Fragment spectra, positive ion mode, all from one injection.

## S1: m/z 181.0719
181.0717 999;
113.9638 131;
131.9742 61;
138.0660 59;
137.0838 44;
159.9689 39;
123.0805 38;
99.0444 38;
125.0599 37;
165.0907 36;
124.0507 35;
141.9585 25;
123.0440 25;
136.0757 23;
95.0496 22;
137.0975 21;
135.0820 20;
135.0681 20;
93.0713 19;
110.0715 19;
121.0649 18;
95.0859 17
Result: Tentative composition C7H9N4O2+. Retention time: 50 s.

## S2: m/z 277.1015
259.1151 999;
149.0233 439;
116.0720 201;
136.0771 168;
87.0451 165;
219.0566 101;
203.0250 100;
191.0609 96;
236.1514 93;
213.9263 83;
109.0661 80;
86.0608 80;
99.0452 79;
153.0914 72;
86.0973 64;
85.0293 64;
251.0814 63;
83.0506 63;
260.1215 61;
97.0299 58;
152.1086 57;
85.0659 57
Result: Small ions: 87.0451 C4H7O2+, 86.0973 C5H12N+, 86.0608 C4H8NO+, 85.0293 C4H5O2+. Retention time: 50 s.

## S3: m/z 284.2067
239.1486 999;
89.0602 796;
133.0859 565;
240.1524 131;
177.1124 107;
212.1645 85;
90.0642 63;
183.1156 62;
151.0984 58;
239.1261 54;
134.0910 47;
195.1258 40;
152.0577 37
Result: [M+NH4]+ of C12H26O6; best candidate, uncertain: 3,6,9,12,15-Pentaoxaheptadecan-1-ol, CCOCCOCCOCCOCCOCCO. Retention time: 50 s.
Peak formulas, by exact mass: m/z 239.1486 C10H23O6+ loss of C2H7N; m/z 212.1645 C12H22NO2+ loss of H8O4; m/z 133.0859 C6H13O3+; m/z 89.0602 C4H9O2+
Chance of each structure for C12H26O6 [M+NH4]+: 3,6,9,12,15-Pentaoxaheptadecan-1-ol, CCOCCOCCOCCOCCOCCO (53%); none of these (47%)

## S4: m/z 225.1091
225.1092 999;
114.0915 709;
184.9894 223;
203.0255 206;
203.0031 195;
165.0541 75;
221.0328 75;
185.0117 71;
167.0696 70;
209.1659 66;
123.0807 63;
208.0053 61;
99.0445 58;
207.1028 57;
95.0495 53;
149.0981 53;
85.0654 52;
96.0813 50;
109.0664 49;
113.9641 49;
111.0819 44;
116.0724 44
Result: Tentative composition C10H18NaO4+. A better scan would help confirm this. Some main peaks are unassigned, so the spectrum may be mixed. Retention time: 50 s.

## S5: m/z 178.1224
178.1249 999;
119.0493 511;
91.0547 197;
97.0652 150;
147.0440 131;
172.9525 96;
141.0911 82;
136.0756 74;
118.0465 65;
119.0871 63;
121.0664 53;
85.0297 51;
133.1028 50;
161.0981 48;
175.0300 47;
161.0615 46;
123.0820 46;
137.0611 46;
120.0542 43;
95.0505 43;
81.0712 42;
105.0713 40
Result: Losses from the precursor: C3H6 to 136.0756, C3H9N to 119.0493. Small ions: 97.0652 C6H9O+, 91.0547 C7H7+. Possible markers: 91.0547 (benzyl or tropylium). Tentative formulas, best first: C11H16NO+ (32% of fragment height). Retention time: 49 s.

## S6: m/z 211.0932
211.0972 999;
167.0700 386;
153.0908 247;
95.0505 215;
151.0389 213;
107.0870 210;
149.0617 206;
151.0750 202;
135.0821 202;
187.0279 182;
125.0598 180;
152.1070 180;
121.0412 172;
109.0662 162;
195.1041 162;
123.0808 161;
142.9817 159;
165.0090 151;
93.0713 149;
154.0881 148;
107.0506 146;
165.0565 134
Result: Not annotated. Retention time: 49 s.

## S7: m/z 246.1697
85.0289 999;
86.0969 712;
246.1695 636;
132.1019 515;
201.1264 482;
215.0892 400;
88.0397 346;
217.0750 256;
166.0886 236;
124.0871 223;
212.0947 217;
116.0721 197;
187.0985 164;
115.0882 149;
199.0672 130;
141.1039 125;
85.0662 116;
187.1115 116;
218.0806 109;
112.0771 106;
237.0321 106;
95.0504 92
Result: The ion is C12H24NO4+. Retention time: 51 s.

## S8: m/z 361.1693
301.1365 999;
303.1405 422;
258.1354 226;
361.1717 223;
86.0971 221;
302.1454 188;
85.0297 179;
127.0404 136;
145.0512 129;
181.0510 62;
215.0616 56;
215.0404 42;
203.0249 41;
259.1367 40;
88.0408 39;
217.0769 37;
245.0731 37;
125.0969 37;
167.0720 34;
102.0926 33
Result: Small ions: 86.0971 C5H12N+. Possible markers: 86.0971 (leucine or isoleucine immonium). Tentative formulas, best first: C18H25N4O2S+ (70% of fragment height). Retention time: 52 s.

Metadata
Listed for the study as a whole: Homo sapiens, environmental samples
MS platform: Orbitrap (Q-Exactive)
Preparation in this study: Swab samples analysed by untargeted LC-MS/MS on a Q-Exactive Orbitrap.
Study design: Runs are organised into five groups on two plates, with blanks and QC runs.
Material: swab
